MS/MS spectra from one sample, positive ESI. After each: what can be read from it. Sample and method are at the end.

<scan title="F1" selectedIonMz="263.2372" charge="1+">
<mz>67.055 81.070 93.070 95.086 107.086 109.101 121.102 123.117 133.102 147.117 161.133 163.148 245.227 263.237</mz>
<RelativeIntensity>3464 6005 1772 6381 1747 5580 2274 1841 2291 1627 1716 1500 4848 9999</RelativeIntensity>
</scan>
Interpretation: Ion formula C18H31O+; adduct and structure open. Likely class: Fatty Acyls. (p = 1.00). RT = 472 s.
Annotated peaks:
- m/z 263.237 precursor
- m/z 245.227 C18H29+ (loss of H2O)
- m/z 163.148 C12H19+ (loss of C6H12O)
- m/z 161.133 C12H17+ (loss of C6H14O)
- m/z 147.117 C11H15+ (loss of C7H16O)
- m/z 133.102 C10H13+ (loss of C8H18O)
- m/z 123.117 C9H15+ (loss of C9H16O)
- m/z 121.102 C9H13+ (loss of C9H18O)
- m/z 109.101 C8H13+ (loss of C10H18O)
- m/z 107.086 C8H11+ (loss of C10H20O)
- m/z 95.086 C7H11+ (loss of C11H20O)
- m/z 93.070 C7H9+ (loss of C11H22O)
- m/z 81.070 C6H9+ (loss of C12H22O)
- m/z 67.055 C5H7+ (loss of C13H24O)

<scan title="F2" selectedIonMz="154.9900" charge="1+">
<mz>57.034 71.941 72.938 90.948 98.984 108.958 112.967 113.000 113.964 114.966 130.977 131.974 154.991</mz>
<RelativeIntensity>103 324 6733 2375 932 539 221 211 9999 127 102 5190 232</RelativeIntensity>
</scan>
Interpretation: Reads as inorganic or metal-containing ion. (p = 0.80). RT = 491 s

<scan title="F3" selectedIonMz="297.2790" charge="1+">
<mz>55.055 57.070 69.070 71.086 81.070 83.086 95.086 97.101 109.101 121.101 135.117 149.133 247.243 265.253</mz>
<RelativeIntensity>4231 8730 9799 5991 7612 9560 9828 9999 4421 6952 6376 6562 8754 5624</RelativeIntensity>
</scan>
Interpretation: Tentatively the lipid FA 18:1 methyl ester (C19H36O2, [M+H]+). (p = 0.65). RT = 477 s.
Annotated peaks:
- m/z 265.253 C18H33O+ (loss of CH4O)
- m/z 247.243 C18H31+ (loss of CH6O2)
- m/z 149.133 C11H17+ (loss of C8H20O2)
- m/z 135.117 C10H15+ (loss of C9H22O2)
- m/z 121.101 C9H13+ (loss of C10H24O2)
- m/z 109.101 C8H13+ (loss of C11H24O2)
- m/z 97.101 C7H13+
- m/z 95.086 C7H11+
- m/z 83.086 C6H11+
- m/z 81.070 C6H9+
- m/z 71.086 C5H11+
- m/z 69.070 C5H9+
- m/z 57.070 C4H9+
- m/z 55.055 C4H7+

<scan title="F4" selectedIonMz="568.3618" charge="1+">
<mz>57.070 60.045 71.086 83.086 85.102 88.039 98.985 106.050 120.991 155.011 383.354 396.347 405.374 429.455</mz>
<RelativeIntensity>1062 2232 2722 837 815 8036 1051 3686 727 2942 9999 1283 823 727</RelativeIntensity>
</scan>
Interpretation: Tentatively the lipid LPS 21:0 (C27H54NO9P, [M+H]+). (p = 0.69). RT = 487 s.
Annotated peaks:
- m/z 396.347 C24H46NO3+ (loss of C3H9O6P)
- m/z 383.354 C24H47O3+ (loss of C3H8NO6P)
- m/z 155.011 C3H8O5P+
- m/z 106.050 C3H8NO3+
- m/z 98.985 H4O4P+
- m/z 88.039 C3H6NO2+
- m/z 85.102 C6H13+
- m/z 83.086 C6H11+
- m/z 71.086 C5H11+
- m/z 60.045 C2H6NO+
- m/z 57.070 C4H9+

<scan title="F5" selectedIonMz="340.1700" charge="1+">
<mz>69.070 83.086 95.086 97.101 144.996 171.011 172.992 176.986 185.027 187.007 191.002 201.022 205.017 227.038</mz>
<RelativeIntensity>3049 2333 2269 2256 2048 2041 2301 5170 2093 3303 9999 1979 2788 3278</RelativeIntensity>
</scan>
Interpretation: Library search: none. No formula scored well. Small ions: 97.101 C7H13+, 95.086 C7H11+, 83.086 C6H11+, 69.070 C5H9+. RT = 474 s

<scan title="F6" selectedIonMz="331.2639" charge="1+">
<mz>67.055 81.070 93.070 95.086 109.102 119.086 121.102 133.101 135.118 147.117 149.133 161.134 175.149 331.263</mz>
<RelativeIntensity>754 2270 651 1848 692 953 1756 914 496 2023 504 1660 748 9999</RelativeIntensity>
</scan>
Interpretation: Tentatively the lipid FA 22:4;O (C22H36O3, [M+H-H2O]+). (p = 0.78). RT = 477 s.
Annotated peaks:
- m/z 331.263 precursor
- m/z 175.149 C13H19+ (loss of C9H16O2)
- m/z 161.134 C12H17+ (loss of C10H18O2)
- m/z 149.133 C11H17+ (loss of C11H18O2)
- m/z 147.117 C11H15+ (loss of C11H20O2)
- m/z 135.118 C10H15+ (loss of C12H20O2)
- m/z 133.101 C10H13+ (loss of C12H22O2)
- m/z 121.102 C9H13+
- m/z 119.086 C9H11+
- m/z 109.102 C8H13+
- m/z 95.086 C7H11+
- m/z 93.070 C7H9+
- m/z 81.070 C6H9+
- m/z 67.055 C5H7+

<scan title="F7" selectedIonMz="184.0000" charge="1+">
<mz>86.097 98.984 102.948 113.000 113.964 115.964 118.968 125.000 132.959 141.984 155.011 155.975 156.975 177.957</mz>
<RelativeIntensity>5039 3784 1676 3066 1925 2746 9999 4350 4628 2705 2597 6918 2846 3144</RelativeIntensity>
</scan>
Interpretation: Reads as inorganic or metal-containing ion. (p = 0.80). RT = 476 s

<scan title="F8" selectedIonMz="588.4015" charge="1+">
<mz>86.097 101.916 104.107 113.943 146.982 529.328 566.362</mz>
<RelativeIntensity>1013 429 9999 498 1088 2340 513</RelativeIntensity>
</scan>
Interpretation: Tentatively the lipid LPC 21:0 (C29H60NO7P, [M+Na]+). (p = 0.67). RT = 475 s.
Annotated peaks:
- m/z 529.328 C26H51NaO7P+ (loss of C3H9N)
- m/z 146.982 C2H5NaO4P+
- m/z 104.107 C5H14NO+
- m/z 86.097 C5H12N+

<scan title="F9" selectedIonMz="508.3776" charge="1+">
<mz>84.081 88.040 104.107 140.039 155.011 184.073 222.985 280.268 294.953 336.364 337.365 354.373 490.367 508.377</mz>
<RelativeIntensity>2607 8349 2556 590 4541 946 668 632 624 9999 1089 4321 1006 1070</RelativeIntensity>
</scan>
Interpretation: Tentatively the lipid LPE O-21:1 (C26H54NO6P, [M+H]+). (p = 0.78). RT = 479 s.
Annotated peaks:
- m/z 508.377 precursor
- m/z 490.367 C26H53NO5P+ (loss of H2O)
- m/z 354.373 C23H48NO+ (loss of C3H7O5P)
- m/z 336.364 C23H46N+ (loss of C3H9O6P)
- m/z 184.073 C5H15NO4P+
- m/z 155.011 C3H8O5P+
- m/z 104.107 C5H14NO+
- m/z 88.040 C3H6NO2+
- m/z 84.081 C5H10N+

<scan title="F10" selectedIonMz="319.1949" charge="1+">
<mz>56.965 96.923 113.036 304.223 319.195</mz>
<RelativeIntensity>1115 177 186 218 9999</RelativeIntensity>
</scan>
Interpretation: Probably not a sample metabolite as such: calcium adduct ion, CaC18H31O2+. A better scan would help confirm this. (p = 0.74). RT = 474 s

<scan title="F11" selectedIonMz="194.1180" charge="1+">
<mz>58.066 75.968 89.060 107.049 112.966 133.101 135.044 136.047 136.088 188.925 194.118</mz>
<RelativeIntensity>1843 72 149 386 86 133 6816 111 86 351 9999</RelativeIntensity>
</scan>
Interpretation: [M]+ of C11H16NO2; best candidate, uncertain: (4-carboxyphenyl)methyl-trimethylazanium, C[N+](C)(C)Cc1ccc(C(=O)O)cc1. (p = 0.58). RT = 472 s.
Structure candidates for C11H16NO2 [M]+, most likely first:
- (4-carboxyphenyl)methyl-trimethylazanium, C[N+](C)(C)Cc1ccc(C(=O)O)cc1, p=0.58
- (3-carboxyphenyl)methyl-trimethylazanium, C[N+](C)(C)Cc1cccc(C(=O)O)c1, p=0.06
- other, p=0.36
Annotated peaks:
- m/z 194.118 precursor
- m/z 135.044 C8H7O2+ (loss of C3H9N)
- m/z 107.049 C7H7O+ (loss of C4H9NO)
- m/z 58.066 C3H8N+ (loss of C8H8O2)

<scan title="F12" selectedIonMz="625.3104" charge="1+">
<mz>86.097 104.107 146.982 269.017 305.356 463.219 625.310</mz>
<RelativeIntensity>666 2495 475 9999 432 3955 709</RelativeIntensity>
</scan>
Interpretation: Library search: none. No formula scored well. Small ions: 104.107 C5H14NO+, 86.097 C5H12N+. Often a marker: 104.107 (choline); isomers are possible. RT = 471 s

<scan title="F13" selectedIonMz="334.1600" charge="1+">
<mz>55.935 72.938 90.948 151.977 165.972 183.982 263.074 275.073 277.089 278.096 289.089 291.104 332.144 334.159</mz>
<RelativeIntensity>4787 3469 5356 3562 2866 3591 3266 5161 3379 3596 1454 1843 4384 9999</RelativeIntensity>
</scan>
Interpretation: Probably not a sample metabolite as such: iron adduct ion, FeC15H33NOCl+. (p = 0.90). RT = 479 s

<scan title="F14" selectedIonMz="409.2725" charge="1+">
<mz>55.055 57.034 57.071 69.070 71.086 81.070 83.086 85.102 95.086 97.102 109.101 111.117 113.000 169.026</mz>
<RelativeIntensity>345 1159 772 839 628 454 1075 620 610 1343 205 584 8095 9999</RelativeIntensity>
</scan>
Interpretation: Ion C20H42O6P+, likely [M+H]+ of C20H41O6P; structure open. (p = 0.90). RT = 486 s.
Structure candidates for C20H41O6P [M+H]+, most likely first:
- CCCCCCCCCCCCCCCC1OCC(COP(=O)(O)OC)O1 (in silico), p=0.19
- other, p=0.81
Annotated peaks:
- m/z 169.026 C4H10O5P+
- m/z 113.000 CH6O4P+
- m/z 111.117 C8H15+
- m/z 97.102 C7H13+
- m/z 95.086 C7H11+
- m/z 85.102 C6H13+
- m/z 83.086 C6H11+
- m/z 81.070 C6H9+
- m/z 71.086 C5H11+
- m/z 69.070 C5H9+
- m/z 57.071 C4H9+
- m/z 57.034 C3H5O+

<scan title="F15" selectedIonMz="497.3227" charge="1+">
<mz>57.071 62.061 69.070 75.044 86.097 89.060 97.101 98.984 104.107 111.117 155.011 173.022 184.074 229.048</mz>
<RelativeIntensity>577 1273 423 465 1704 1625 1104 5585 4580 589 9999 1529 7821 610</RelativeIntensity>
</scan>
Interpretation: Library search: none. No formula scored well. Small ions: 111.117 C8H15+, 104.107 C5H14NO+, 97.101 C7H13+, 89.060 C4H9O2+, 86.097 C5H12N+, 62.061 C2H8NO+, 57.071 C4H9+. Often a marker: 104.107 (choline), 89.060 (polyethylene glycol unit); isomers are possible. RT = 471 s

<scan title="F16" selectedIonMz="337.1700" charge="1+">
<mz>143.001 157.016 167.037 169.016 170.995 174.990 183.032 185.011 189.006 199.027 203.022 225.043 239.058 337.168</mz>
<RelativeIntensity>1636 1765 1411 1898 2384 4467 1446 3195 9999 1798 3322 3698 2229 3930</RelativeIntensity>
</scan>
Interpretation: Probably not a sample metabolite as such: nickel adduct ion, NiC15H35O2S+. (p = 0.66). RT = 473 s

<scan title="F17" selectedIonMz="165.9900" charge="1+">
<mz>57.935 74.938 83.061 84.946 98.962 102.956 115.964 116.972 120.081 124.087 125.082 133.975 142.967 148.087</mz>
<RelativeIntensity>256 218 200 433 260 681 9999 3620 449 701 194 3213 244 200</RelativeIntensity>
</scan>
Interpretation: Reads as inorganic or metal-containing ion. (p = 0.80). RT = 493 s

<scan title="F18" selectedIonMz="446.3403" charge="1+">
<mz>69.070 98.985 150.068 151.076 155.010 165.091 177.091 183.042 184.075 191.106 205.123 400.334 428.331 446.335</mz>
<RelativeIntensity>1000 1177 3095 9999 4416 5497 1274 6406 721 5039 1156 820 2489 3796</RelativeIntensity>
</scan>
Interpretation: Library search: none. No formula scored well. Neutral losses: H2O to 428.331. Small ions: 69.070 C5H9+. RT = 494 s

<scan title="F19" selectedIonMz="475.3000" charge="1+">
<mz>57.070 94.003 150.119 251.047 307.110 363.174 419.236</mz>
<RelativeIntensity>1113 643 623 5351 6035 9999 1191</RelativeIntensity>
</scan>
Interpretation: [M+H]+ of C28H43O4P; best candidate, uncertain: bis(2,4-ditert-butylphenyl) hydrogen phosphate, CC(C)(C)c1ccc(OP(=O)(O)Oc2ccc(C(C)(C)C)cc2C(C)(C)C)c(C(C)(C)C)c1. Likely class: Organic phosphoric acids and derivatives. (p = 0.59). RT = 484 s.
Structure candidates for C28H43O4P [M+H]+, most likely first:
- bis(2,4-ditert-butylphenyl) hydrogen phosphate, CC(C)(C)c1ccc(OP(=O)(O)Oc2ccc(C(C)(C)C)cc2C(C)(C)C)c(C(C)(C)C)c1, p=0.59
- other, p=0.41
Annotated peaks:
- m/z 419.236 C24H36O4P+ (loss of C4H8)
- m/z 363.174 C20H28O4P+ (loss of C8H16)
- m/z 307.110 C16H20O4P+ (loss of C12H24)
- m/z 251.047 C12H12O4P+
- m/z 57.070 C4H9+

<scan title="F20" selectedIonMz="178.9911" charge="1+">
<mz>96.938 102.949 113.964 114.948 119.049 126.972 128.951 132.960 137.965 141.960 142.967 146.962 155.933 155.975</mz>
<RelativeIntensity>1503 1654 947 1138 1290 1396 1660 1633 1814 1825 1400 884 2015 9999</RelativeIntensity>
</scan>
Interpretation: Reads as inorganic or metal-containing ion. (p = 0.80). RT = 485 s

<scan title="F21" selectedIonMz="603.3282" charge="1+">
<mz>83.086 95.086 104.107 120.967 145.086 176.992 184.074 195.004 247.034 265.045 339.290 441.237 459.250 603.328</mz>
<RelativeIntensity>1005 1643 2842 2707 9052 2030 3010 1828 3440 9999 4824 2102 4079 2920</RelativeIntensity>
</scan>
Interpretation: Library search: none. No formula scored well. Small ions: 145.086 C7H13O3+, 104.107 C5H14NO+, 95.086 C7H11+, 83.086 C6H11+. Often a marker: 104.107 (choline); isomers are possible. RT = 472 s

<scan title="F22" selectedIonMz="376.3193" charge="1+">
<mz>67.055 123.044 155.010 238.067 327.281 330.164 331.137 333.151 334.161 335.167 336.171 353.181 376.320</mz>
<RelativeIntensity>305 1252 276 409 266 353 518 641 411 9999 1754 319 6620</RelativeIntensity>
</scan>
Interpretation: Ion formula C22H43NNaO2+; adduct and structure open. This ion alone may not settle the call. Much of the strong signal is not assigned to this ion. RT = 475 s

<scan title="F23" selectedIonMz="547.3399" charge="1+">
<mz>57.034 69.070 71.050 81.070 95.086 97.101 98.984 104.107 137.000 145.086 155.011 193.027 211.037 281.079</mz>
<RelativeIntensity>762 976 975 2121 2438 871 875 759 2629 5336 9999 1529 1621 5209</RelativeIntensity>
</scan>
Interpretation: Ion C28H52O8P+, likely [M+H]+ of C28H51O8P; structure open. Likely class: Glycerophospholipids. (p = 0.85). RT = 496 s.
Annotated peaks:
- m/z 281.079 C10H18O7P+
- m/z 211.037 C6H12O6P+
- m/z 193.027 C6H10O5P+
- m/z 155.011 C3H8O5P+
- m/z 145.086 C7H13O3+
- m/z 137.000 C3H6O4P+
- m/z 98.984 H4O4P+
- m/z 97.101 C7H13+
- m/z 95.086 C7H11+
- m/z 81.070 C6H9+
- m/z 71.050 C4H7O+
- m/z 69.070 C5H9+
- m/z 57.034 C3H5O+

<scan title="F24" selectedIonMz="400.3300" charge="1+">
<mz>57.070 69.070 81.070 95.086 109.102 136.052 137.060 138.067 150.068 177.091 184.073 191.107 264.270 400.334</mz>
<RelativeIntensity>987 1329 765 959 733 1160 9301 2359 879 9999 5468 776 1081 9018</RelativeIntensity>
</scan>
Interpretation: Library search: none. No formula scored well. Small ions: 109.102 C8H13+, 95.086 C7H11+, 81.070 C6H9+, 69.070 C5H9+, 57.070 C4H9+. RT = 492 s

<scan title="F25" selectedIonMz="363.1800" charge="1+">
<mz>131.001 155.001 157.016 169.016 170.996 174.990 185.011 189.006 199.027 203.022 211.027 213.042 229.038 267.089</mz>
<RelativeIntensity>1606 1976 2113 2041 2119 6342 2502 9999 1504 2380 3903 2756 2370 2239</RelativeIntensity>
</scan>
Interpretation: Reads as metal adduct ion. (p = 0.86). RT = 485 s

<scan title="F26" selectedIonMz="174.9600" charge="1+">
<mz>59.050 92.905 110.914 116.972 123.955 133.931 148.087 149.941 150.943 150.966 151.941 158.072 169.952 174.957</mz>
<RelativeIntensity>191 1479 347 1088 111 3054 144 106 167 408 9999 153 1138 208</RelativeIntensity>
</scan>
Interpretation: Reads as inorganic or metal-containing ion. (p = 0.80). RT = 495 s

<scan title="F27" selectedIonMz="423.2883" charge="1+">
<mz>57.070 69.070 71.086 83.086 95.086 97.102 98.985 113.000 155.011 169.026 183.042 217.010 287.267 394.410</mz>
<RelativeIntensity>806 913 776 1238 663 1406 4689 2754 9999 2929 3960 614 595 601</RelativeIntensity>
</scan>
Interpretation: Tentatively the lipid LPA O-18:1 (C21H43O6P, [M+H]+). (p = 0.55). RT = 488 s.
Annotated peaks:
- m/z 183.042 C5H12O5P+
- m/z 169.026 C4H10O5P+
- m/z 155.011 C3H8O5P+
- m/z 113.000 CH6O4P+
- m/z 98.985 H4O4P+
- m/z 97.102 C7H13+
- m/z 95.086 C7H11+
- m/z 83.086 C6H11+
- m/z 71.086 C5H11+
- m/z 69.070 C5H9+
- m/z 57.070 C4H9+

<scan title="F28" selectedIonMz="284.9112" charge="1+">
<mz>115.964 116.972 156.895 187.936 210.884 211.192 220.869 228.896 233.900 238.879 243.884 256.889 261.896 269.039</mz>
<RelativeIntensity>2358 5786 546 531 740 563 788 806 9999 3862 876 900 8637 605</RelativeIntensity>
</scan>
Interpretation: Reads as inorganic or metal-containing ion. (p = 0.80). RT = 491 s

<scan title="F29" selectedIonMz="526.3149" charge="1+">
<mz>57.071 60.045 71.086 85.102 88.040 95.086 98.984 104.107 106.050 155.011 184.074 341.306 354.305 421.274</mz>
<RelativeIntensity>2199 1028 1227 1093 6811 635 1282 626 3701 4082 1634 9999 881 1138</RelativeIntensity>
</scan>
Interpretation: Tentatively the lipid LPS 18:0 (C24H48NO9P, [M+H]+). (p = 0.92). RT = 492 s.
Annotated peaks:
- m/z 421.274 C21H42O6P+ (loss of C3H7NO3)
- m/z 341.306 C21H41O3+ (loss of C3H8NO6P)
- m/z 184.074 C5H15NO4P+
- m/z 155.011 C3H8O5P+
- m/z 106.050 C3H8NO3+
- m/z 104.107 C5H14NO+
- m/z 98.984 H4O4P+
- m/z 95.086 C7H11+
- m/z 88.040 C3H6NO2+
- m/z 85.102 C6H13+
- m/z 71.086 C5H11+
- m/z 60.045 C2H6NO+
- m/z 57.071 C4H9+

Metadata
Source: Mus musculus
Mass spectrometer: Q Exactive
Study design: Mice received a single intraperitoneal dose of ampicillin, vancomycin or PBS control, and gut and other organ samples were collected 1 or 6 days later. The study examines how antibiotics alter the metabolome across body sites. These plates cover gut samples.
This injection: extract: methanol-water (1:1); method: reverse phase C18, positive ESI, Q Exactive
Title: ABX 3D Mouse Plates 1-16
MassIVE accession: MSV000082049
